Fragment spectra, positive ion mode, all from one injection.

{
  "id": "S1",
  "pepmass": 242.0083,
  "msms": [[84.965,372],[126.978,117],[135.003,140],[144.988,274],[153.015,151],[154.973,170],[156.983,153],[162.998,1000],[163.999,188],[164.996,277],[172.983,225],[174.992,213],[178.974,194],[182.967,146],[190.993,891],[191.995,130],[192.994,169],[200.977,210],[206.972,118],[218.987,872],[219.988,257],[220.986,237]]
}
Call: Likely inorganic or metal-containing ion. Estimated probability 0.80. Elutes at 0.4 min.

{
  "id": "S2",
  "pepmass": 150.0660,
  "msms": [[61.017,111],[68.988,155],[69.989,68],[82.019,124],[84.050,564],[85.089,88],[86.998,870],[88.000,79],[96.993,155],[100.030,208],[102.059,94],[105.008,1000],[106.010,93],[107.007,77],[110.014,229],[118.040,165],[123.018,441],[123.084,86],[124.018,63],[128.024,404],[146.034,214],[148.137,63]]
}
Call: Losses from the precursor: CH4O to 118.040, C2H7N to 105.008. Elutes at 0.4 min.

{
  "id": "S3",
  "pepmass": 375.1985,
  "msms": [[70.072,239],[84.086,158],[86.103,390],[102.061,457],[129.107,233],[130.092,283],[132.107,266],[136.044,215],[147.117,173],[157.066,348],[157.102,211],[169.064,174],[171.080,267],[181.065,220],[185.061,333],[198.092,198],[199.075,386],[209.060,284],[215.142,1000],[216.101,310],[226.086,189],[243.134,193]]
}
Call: Probably not a sample metabolite as such: calcium adduct ion, CaC16H34N3O2Cl+. Estimated probability 0.60. Elutes at 2.5 min.

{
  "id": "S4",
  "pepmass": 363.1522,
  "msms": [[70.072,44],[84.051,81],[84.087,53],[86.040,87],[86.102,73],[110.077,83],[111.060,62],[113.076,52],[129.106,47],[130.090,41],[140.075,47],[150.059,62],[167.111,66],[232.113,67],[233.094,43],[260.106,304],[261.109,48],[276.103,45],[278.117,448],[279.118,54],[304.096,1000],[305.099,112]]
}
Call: Ion formula probably C16H24N2NaO6+. This ion alone may not settle the call. Estimated probability 0.59. Elutes at 2.5 min.

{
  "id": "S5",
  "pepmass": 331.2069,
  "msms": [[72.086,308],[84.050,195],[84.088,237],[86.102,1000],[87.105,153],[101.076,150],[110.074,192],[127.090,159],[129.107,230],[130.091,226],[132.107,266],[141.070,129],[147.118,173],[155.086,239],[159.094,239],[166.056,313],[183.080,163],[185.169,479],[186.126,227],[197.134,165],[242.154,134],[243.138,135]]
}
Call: By mass alone: 147.118 C11H15+. Elutes at 2.5 min.

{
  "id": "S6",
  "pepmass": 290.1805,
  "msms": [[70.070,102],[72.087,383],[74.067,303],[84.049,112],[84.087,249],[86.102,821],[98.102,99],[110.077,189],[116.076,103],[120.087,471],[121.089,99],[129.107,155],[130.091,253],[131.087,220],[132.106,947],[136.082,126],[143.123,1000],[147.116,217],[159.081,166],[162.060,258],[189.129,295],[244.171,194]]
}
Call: No annotation. Elutes at 2.6 min.

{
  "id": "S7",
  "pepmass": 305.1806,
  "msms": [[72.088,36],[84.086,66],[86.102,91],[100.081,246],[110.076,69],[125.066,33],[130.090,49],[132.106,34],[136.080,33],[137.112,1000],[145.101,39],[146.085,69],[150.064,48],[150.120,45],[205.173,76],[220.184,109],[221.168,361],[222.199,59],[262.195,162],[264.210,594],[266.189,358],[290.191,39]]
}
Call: Ion formula probably C14H26NO6+. What was isolated is the M+1 isotope of that ion. Elutes at 2.7 min.

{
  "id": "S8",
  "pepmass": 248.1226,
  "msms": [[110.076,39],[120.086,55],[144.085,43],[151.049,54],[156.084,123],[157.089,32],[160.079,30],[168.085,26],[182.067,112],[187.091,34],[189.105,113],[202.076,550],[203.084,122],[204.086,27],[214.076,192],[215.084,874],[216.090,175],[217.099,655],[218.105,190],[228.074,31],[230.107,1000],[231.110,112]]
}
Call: Likely metal adduct ion. Estimated probability 0.51. Elutes at 2.7 min.

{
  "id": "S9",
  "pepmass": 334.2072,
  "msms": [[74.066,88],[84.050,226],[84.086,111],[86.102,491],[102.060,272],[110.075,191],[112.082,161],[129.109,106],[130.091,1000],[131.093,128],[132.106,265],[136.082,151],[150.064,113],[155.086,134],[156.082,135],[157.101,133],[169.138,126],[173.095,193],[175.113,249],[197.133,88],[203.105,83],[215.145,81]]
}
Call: Unknown. Elutes at 2.7 min.

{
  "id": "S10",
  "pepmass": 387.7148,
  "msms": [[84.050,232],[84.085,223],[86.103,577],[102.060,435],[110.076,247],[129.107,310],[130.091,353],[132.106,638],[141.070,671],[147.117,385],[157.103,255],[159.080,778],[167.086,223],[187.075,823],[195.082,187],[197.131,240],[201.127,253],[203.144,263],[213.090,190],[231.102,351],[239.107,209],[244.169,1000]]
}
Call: Unassigned. Elutes at 2.7 min.

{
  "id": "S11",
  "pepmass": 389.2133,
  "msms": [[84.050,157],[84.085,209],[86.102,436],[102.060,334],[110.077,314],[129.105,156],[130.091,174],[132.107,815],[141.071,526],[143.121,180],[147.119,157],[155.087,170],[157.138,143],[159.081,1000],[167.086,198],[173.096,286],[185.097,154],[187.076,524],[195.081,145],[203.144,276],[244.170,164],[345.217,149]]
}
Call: By mass alone: 155.087 C12H11+, 147.119 C11H15+, 141.071 C11H9+. Elutes at 2.8 min.

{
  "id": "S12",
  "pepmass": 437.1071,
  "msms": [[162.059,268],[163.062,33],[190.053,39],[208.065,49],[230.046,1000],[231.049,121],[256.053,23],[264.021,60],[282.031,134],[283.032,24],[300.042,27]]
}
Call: Formula candidates: C16H25N2O8S2+ (95% of fragment height). Elutes at 2.8 min.

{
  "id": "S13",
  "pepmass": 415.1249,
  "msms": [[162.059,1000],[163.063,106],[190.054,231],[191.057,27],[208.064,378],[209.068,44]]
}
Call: Formula candidates: C14H27N2O8S2+ (100% of fragment height). Elutes at 2.9 min.

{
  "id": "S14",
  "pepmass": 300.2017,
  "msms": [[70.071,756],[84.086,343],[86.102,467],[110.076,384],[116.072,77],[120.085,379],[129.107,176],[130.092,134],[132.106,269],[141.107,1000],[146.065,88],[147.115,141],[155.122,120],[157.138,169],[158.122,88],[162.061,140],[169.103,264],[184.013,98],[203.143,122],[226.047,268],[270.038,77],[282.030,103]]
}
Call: By mass alone: 116.072 C5H10NO2+. Elutes at 2.9 min.

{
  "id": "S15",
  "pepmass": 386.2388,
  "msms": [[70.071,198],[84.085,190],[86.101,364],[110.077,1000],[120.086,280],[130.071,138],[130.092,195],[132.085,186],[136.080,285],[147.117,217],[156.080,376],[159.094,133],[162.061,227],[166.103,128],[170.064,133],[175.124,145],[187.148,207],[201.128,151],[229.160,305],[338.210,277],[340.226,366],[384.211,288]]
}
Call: Not annotated. Elutes at 3.0 min.

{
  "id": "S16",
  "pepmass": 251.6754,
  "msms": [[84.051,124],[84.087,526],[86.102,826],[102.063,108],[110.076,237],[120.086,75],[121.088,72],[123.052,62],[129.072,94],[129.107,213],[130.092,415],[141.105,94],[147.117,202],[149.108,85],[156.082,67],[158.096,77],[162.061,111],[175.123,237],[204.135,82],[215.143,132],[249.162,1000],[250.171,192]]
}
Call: No confident match or formula. Elutes at 3.0 min.

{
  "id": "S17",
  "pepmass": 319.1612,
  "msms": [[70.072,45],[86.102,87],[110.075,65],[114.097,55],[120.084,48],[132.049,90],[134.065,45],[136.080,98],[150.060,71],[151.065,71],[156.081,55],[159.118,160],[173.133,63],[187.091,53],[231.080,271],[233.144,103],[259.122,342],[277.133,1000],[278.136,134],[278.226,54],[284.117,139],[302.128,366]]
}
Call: Likely metal adduct ion. Estimated probability 0.55. Elutes at 3.0 min.

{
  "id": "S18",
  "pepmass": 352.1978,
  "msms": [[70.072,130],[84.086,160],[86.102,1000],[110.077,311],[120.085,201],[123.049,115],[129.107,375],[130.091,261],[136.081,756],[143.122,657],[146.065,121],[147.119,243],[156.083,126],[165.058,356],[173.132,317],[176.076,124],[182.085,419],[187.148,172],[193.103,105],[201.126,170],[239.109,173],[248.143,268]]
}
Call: By mass alone: 147.119 C11H15+. Elutes at 3.0 min.

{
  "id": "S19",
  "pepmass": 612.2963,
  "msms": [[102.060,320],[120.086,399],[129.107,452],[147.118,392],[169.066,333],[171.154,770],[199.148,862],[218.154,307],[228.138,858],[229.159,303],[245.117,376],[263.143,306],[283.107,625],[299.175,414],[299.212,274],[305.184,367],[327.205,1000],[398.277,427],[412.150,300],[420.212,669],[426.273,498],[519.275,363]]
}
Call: By mass alone: 147.118 C11H15+. Elutes at 3.0 min.

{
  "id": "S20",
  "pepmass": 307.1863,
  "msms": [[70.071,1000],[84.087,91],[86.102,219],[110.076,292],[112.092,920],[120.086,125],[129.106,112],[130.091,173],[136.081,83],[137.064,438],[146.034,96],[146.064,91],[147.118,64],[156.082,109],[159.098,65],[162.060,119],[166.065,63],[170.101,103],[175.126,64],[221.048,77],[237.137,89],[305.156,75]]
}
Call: By mass alone: 147.118 C11H15+. Elutes at 3.0 min.

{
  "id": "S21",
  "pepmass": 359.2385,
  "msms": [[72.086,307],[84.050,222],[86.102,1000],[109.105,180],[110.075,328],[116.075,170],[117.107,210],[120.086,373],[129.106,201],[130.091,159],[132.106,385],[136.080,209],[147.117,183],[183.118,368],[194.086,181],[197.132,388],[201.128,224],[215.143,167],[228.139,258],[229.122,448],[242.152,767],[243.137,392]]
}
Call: Not annotated. Elutes at 3.1 min.

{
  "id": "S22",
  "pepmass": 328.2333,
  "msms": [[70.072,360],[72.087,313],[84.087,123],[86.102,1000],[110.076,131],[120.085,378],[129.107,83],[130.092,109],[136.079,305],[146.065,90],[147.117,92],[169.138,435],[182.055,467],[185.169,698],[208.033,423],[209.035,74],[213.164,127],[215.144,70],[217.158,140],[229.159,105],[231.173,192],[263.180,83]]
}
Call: Ion formula probably C14H34NO7+. The call may need more than this one scan. Some main peaks are unassigned, so the spectrum may be mixed. Elutes at 3.2 min.

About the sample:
Organism: Mus musculus
MS platform: impact
Treatment: Trypanosoma cruzi infection (CL+Luc)
Time: day 49 post-infection
Health: Chagas disease (infected)
Infection phase: post
Method: LC-MS C18 positive ESI, maXis Impact
Material: feces
Extract: 50% methanol
Latitude and longitude as deposited: 32.84 N, 117.26 W
Keywords: Chagas, fecal, Trypanosoma cruzi
